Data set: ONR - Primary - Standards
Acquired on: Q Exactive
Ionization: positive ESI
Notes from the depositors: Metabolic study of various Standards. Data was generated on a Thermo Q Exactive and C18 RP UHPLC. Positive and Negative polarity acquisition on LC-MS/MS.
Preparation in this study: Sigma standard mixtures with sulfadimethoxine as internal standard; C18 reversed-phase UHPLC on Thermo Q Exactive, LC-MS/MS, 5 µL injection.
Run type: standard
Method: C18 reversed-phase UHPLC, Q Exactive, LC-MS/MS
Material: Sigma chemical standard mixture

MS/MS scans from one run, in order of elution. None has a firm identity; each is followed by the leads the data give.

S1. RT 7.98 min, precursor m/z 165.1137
++++, above 50% of base peak: 142.9670, 124.0871 [C6H10N3+ (loss of C2H3N)]. +++, 15-50%: 165.1142 [C8H13N4+ (precursor)], 148.0869 [C8H10N3+ (loss of NH3)], 83.0606 [C4H7N2+ (loss of C4H6N2)]. ++, 4-15%: 125.0826 [C5H9N4+ (loss of C3H4)], 125.0714, 123.0922 [C7H11N2+ (loss of CH2N2)], 115.9641, 107.0604 [C6H7N2+ (loss of C2H6N2)], 83.9302, 72.9376.
Interpretation: Tentative composition C8H13N4+.

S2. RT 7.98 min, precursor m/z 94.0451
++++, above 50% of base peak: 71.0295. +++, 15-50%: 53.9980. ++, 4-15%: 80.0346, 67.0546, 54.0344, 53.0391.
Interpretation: No formula scored well. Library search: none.

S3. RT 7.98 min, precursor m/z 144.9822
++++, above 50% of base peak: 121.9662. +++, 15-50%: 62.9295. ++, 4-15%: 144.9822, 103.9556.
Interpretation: Likely inorganic or metal-containing ion.

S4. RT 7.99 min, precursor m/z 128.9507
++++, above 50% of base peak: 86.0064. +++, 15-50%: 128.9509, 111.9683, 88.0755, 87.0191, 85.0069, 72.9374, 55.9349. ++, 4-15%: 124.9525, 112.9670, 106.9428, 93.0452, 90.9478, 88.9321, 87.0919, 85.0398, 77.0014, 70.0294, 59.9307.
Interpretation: Likely inorganic or metal-containing ion. This scan alone may not settle the call.

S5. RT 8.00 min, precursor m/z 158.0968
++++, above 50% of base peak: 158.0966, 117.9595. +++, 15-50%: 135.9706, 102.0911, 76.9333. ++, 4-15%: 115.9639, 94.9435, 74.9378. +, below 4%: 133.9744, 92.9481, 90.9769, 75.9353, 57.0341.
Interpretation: Likely inorganic or metal-containing ion.

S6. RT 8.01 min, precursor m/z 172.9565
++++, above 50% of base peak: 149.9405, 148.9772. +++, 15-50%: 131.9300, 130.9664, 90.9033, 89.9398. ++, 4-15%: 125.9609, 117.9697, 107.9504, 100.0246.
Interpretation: Likely inorganic or metal-containing ion.

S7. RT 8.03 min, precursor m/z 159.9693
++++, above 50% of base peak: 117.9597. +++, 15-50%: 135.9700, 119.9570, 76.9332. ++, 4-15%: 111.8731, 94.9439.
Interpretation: Likely inorganic or metal-containing ion.

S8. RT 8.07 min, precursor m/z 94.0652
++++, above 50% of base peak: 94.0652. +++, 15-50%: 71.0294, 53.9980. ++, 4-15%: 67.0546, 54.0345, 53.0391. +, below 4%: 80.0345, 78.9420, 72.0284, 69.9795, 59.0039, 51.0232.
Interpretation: Tentative composition C6H8N+.
